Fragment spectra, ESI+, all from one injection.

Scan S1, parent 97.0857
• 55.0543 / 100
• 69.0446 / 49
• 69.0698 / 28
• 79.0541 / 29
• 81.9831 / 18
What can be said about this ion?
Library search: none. No formula scored well. Observed at 18.9 min.

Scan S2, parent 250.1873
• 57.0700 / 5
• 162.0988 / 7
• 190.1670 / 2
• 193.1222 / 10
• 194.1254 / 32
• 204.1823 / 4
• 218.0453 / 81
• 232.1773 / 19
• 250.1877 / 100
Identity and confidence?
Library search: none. No formula scored well. Losses from the precursor: H2O to 232.1773, C4H8 to 194.1254. By mass alone: 57.0700 C4H9+. Observed at 18.9 min.

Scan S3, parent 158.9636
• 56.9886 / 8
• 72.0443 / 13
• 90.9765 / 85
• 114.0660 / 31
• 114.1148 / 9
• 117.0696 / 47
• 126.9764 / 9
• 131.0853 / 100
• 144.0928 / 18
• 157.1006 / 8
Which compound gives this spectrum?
Reads as inorganic or metal-containing ion. This scan alone may not settle the call. Observed at 18.9 min.

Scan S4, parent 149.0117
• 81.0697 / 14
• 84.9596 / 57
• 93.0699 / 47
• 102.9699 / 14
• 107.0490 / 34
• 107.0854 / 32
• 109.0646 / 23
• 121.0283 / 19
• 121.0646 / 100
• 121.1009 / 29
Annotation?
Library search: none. No formula scored well. Losses from the precursor: C2H6O to 102.9699. Observed at 18.9 min.

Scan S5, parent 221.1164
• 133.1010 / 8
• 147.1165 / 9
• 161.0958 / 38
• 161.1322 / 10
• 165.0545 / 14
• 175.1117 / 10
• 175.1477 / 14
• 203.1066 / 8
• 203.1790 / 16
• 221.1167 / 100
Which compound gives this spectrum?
Ion formula C13H17O3+; adduct and structure open. This scan alone may not settle the call. Observed at 18.9 min.
Fragment ions: 221.1167 precursor; 203.1066 C13H15O2+; 175.1117 C12H15O+; 165.0545 C9H9O3+; 161.0958 C11H13O+; 147.1165 C11H15+; 133.1010 C10H13+

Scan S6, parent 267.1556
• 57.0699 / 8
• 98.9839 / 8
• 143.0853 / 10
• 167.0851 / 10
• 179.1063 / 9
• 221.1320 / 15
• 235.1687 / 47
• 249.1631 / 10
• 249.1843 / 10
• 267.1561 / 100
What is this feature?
Tentative composition C13H24NaO4+. Another ion of the same compound would help confirm this. Observed at 18.9 min.

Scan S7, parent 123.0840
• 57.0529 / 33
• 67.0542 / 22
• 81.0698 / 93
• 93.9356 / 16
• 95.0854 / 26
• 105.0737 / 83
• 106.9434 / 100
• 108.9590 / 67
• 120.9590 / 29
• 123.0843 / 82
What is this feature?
Reads as inorganic or metal-containing ion. This scan alone may not settle the call. Observed at 19.0 min.

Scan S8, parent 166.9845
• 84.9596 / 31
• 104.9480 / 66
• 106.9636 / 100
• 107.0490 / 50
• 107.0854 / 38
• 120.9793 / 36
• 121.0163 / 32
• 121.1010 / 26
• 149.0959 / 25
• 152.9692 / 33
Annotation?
Likely nickel adduct ion: NiC3H9O4+. Observed at 18.9 min.

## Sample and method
Instrument: Q Exactive HF
Study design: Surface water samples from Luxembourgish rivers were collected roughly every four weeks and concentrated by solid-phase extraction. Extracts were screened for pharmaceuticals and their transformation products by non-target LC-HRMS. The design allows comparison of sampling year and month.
Material: river surface water
Extract: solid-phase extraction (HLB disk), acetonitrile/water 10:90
Setting: river, Luxembourg monitoring
Method: LC-HRMS Q Exactive HF, positive mode
Data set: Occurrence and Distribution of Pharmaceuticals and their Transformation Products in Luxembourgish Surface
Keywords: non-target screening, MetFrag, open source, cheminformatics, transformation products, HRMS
